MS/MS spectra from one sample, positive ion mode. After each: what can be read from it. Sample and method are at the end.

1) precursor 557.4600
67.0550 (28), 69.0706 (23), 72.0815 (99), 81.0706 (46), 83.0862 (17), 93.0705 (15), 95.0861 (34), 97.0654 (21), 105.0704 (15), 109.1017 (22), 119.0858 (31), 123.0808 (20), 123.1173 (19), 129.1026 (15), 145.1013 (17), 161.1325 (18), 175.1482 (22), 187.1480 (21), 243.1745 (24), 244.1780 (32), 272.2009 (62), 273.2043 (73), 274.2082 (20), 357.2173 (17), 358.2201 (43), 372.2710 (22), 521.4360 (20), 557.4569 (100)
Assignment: Low-mass fragments fit 161.1325 C12H17+, 145.1013 C11H13+, 129.1026 C6H13N2O+, 123.1173 C9H15+, 123.0808 C8H11O+, 119.0858 C9H11+, 109.1017 C8H13+, 105.0704 C8H9+, 97.0654 C6H9O+, 95.0861 C7H11+, 93.0705 C7H9+. tR 2664 s.

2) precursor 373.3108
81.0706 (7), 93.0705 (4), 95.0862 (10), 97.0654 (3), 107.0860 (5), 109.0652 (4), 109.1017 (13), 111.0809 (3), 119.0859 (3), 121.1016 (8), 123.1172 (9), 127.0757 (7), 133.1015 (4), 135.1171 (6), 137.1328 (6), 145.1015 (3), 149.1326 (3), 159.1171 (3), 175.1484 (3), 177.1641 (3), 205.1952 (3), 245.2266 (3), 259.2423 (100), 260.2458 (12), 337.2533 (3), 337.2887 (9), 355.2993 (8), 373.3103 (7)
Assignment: Low-mass fragments fit 137.1328 C10H17+, 135.1171 C10H15+, 127.0757 C7H11O2+, 123.1172 C9H15+, 121.1016 C9H13+, 109.1017 C8H13+, 95.0862 C7H11+. tR 2665 s.

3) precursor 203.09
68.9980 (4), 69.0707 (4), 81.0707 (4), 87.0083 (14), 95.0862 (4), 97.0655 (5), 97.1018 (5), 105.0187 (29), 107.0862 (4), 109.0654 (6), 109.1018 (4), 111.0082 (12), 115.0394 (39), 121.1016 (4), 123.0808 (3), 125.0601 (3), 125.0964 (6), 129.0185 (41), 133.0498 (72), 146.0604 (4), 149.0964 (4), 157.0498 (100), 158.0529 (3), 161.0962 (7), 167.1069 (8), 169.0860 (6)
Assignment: Low-mass fragments fit 157.0498 C7H9O4+, 133.0498 C5H9O4+, 129.0185 C5H5O4+, 125.0964 C8H13O+, 115.0394 C5H7O3+, 109.0654 C7H9O+, 105.0187 C3H5O4+. tR 2665 s.

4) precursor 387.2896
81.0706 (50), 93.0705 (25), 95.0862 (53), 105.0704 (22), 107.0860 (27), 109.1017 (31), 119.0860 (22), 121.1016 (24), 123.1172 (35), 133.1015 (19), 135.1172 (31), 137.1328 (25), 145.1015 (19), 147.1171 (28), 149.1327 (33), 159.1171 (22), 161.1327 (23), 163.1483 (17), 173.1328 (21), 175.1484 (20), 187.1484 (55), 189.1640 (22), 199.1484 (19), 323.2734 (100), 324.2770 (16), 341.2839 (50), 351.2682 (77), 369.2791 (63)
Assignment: Low-mass fragments fit 173.1328 C13H17+, 163.1483 C12H19+, 161.1327 C12H17+, 159.1171 C12H15+, 149.1327 C11H17+, 147.1171 C11H15+, 145.1015 C11H13+, 137.1328 C10H17+, 135.1172 C10H15+, 133.1015 C10H13+, 123.1172 C9H15+, 121.1016 C9H13+, 119.0860 C9H11+, 109.1017 C8H13+, 107.0860 C8H11+, 105.0704 C8H9+, 95.0862 C7H11+, 93.0705 C7H9+. tR 2666 s.

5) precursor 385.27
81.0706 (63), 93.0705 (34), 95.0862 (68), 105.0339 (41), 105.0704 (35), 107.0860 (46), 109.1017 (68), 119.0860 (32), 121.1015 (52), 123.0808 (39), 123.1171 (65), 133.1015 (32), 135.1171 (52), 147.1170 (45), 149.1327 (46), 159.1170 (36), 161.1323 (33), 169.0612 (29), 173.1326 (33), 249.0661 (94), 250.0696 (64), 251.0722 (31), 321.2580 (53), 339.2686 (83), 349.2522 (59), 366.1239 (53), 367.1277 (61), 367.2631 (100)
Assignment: Low-mass fragments fit 173.1326 C13H17+, 169.0612 C7H9N2O3+, 159.1170 C12H15+, 149.1327 C11H17+, 147.1170 C11H15+, 135.1171 C10H15+, 133.1015 C10H13+, 123.1171 C9H15+, 123.0808 C8H11O+, 121.1015 C9H13+, 119.0860 C9H11+, 109.1017 C8H13+, 107.0860 C8H11+, 105.0704 C8H9+, 95.0862 C7H11+, 93.0705 C7H9+. tR 2668 s.

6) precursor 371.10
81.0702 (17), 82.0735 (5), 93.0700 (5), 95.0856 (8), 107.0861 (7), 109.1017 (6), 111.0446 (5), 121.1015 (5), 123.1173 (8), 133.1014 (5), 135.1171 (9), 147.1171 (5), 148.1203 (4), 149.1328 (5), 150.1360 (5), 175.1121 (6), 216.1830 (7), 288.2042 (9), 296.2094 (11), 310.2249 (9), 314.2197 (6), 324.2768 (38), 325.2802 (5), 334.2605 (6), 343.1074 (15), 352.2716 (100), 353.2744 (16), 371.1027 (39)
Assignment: Low-mass fragments fit 149.1328 C11H17+, 147.1171 C11H15+, 135.1171 C10H15+, 123.1173 C9H15+, 121.1015 C9H13+, 109.1017 C8H13+, 107.0861 C8H11+, 95.0856 C7H11+, 93.0700 C7H9+, 81.0702 C6H9+. tR 2668 s.

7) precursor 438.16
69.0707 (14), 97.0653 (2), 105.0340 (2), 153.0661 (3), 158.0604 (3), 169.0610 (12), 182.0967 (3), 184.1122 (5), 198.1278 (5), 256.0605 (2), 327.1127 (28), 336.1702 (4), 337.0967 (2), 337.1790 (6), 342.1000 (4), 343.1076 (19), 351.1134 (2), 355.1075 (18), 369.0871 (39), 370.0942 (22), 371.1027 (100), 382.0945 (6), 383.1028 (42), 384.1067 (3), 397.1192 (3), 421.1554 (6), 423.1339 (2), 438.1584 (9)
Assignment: Low-mass fragments fit 169.0610 C7H9N2O3+. tR 2669 s.

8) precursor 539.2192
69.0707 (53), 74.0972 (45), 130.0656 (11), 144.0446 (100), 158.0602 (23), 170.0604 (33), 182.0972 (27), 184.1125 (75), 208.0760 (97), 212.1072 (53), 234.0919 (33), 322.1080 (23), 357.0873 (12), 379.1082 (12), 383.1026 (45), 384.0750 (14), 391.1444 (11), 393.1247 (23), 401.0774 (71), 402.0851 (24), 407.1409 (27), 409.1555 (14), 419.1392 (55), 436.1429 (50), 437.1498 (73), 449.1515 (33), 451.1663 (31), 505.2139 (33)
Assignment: Low-mass fragments fit 130.0656 C9H8N+. tR 2670 s.

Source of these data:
Sample origin: Aspergillus terreus
Mass spectrometer: Q Exactive
Study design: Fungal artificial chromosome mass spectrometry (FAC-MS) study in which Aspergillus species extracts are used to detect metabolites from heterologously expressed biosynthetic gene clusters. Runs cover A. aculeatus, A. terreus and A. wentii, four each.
Title: FAC-MS A terreus
Accession: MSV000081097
